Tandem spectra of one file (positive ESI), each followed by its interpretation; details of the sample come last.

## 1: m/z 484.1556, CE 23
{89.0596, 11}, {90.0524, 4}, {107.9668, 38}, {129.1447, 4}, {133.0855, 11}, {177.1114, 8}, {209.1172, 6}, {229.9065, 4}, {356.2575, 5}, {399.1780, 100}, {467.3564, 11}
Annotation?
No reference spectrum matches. No formula scored well. The spectrum may be mixed. Retention 1087 s.

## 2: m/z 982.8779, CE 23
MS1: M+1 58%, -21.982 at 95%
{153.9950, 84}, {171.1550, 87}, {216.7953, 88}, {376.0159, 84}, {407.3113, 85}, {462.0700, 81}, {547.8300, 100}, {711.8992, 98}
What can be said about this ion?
Ion formula probably C63H116NO6+. A better scan would help confirm this. Much of the strong signal is not assigned to this ion. Retention 1089 s.

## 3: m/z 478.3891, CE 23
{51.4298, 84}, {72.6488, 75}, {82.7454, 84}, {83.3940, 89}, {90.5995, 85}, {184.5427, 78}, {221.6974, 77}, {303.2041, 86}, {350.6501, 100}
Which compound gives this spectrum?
Ion formula probably C29H52NO4+. A better scan would help confirm this. Much of the strong signal is not assigned to this ion. The spectrum may be mixed. Retention 1088 s.

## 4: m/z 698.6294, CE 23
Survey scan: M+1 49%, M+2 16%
{74.9101, 12}, {83.1108, 11}, {102.1276, 100}, {162.0352, 10}, {219.2208, 11}, {221.0843, 14}, {235.8082, 13}, {239.0954, 29}, {295.1025, 24}, {299.0625, 18}, {369.1221, 30}, {397.3314, 15} C24H45O4+, {425.3623, 14} C26H49O4+, {426.8083, 13}, {443.6538, 13}, {453.3941, 21} C28H53O4+, {481.4259, 22} C30H57O4+, {509.4560, 39} C32H61O4+ (loss of C10H23NO2), {537.4907, 17}
Identity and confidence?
The ion is C42H84NO6+. A better scan would help confirm this. Confidence 0.94. Retention 1091 s.

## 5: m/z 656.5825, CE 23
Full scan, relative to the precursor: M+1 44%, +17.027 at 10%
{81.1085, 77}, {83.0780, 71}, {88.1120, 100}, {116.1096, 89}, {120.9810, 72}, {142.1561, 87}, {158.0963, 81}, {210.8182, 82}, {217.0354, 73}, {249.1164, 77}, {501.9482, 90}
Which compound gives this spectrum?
Ion formula probably C39H78NO6+. Much of the strong signal is not assigned to this ion. Retention 1089 s.

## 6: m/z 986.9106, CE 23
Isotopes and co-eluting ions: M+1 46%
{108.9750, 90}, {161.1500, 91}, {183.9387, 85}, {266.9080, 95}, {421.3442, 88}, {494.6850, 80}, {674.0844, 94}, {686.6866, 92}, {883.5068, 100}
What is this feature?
Ion formula probably C63H120NO6+. Much of the strong signal is not assigned to this ion. Retention 1089 s.

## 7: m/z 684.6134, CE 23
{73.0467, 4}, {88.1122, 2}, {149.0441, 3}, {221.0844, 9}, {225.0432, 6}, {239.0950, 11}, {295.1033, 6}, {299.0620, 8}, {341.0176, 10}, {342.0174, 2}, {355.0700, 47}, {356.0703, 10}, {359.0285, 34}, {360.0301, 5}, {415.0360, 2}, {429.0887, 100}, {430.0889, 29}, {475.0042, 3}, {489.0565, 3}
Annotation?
Reads as siloxane background ion. Confidence 0.95. The spectrum may be mixed. Retention 1089 s.

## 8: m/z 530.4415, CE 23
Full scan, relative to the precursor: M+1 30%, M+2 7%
{57.0124, 23}, {74.0280, 26}, {221.1192, 24}, {235.9634, 27}, {254.2800, 24}, {257.9363, 25}, {266.1741, 98} C15H24NO3+, {348.8739, 29}, {369.2995, 100} C22H41O4+ (loss of C8H19NO2)
What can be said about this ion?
Ion formula probably C30H60NO6+. A better scan would help confirm this. Confidence 0.81. Retention 1090 s.

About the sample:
Source: Homo sapiens
Instrument: Thermo Orbitrap Exploris 240
Study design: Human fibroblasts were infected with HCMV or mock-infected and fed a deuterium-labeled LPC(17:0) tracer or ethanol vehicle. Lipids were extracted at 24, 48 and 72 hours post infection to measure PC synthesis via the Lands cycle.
Time: 48 hours post infection
Material: cultured fibroblast cells
Strain: HFF-hTERT fibroblasts
Treatment: HCMV infection (TB40/E-GFP)
Sample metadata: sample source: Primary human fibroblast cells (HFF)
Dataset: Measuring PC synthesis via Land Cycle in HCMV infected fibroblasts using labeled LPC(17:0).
